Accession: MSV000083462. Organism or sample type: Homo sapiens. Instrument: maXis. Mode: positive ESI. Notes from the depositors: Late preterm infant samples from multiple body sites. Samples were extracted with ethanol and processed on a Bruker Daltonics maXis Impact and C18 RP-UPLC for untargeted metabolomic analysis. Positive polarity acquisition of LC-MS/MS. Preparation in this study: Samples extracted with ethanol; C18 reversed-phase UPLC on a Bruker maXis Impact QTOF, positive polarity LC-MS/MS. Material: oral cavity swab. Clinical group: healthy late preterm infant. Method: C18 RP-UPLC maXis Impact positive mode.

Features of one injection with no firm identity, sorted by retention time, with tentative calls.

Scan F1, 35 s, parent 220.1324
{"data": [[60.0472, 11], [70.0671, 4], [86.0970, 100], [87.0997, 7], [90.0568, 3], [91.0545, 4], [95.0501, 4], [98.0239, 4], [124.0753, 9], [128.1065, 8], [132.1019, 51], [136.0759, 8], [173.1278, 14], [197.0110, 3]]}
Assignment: Ranked ion formulas (unconfirmed): C13H18NO2+, score 0.62. If right, neutral C13H17NO2, [M+H]+. Assuming C13H18NO2+: fragments: 136.0759 C8H10NO+, 132.1019 C6H14NO2+, 128.1065 C7H14NO+, 124.0753 C7H10NO+, 95.0501 C6H7O+, 86.0970 C5H12N+, 70.0671 C4H8N+. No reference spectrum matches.

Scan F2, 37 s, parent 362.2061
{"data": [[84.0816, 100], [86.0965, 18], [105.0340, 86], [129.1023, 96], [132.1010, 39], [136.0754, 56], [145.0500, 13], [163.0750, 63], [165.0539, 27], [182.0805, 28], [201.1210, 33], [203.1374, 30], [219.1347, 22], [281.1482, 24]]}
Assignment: By mass alone: 86.0965 C5H12N+, 84.0816 C5H10N+. Possible markers: 86.0965 (leucine or isoleucine immonium), 84.0816 (lysine or pipecolate immonium). No formula scored well. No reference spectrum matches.

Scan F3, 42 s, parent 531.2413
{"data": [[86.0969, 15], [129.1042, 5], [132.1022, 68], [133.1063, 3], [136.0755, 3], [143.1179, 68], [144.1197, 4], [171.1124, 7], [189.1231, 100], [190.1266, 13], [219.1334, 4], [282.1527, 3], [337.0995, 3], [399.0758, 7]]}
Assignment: By mass alone: 129.1042 C6H13N2O+, 86.0969 C5H12N+. No formula scored well. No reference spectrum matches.

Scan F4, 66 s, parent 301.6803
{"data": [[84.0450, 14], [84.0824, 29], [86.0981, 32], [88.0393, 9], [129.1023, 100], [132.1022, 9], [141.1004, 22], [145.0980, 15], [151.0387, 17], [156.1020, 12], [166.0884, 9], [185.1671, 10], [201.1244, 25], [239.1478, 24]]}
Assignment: By mass alone: 88.0393 C3H6NO2+, 86.0981 C5H12N+, 84.0824 C5H10N+. Possible markers: 86.0981 (leucine or isoleucine immonium), 84.0824 (lysine or pipecolate immonium). No formula scored well. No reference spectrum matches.

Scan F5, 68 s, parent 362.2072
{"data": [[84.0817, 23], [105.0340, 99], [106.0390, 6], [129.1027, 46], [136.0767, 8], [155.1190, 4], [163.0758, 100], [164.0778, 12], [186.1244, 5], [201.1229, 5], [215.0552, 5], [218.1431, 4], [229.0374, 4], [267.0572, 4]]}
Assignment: By mass alone: 84.0817 C5H10N+. Possible markers: 84.0817 (lysine or pipecolate immonium). Ranked ion formulas (unconfirmed): C19H28N3O4+, score 0.22. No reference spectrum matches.

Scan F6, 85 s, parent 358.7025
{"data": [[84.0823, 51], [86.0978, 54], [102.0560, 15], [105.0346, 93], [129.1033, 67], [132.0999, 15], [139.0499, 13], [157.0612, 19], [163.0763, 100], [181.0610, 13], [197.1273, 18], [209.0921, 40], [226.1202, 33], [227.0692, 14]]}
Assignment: By mass alone: 102.0560 C4H8NO2+, 86.0978 C5H12N+, 84.0823 C5H10N+. Possible markers: 86.0978 (leucine or isoleucine immonium), 84.0823 (lysine or pipecolate immonium). No formula scored well. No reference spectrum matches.

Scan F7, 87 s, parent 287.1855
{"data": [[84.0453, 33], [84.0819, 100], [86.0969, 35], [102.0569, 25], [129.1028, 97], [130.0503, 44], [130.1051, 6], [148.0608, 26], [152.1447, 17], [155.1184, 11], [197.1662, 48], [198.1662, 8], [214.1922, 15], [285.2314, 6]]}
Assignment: By mass alone: 152.1447 C10H18N+, 86.0969 C5H12N+, 84.0819 C5H10N+, 84.0453 C4H6NO+. Possible markers: 86.0969 (leucine or isoleucine immonium), 84.0819 (lysine or pipecolate immonium), 84.0453 (glutamate or glutamine fragment). No formula scored well. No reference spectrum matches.

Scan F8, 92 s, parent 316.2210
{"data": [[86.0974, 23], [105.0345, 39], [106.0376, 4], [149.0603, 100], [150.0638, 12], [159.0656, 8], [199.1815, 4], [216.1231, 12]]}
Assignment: By mass alone: 86.0974 C5H12N+. Possible markers: 86.0974 (leucine or isoleucine immonium). Ranked ion formulas (unconfirmed): C15H30N3O4+, score 0.10. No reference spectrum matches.
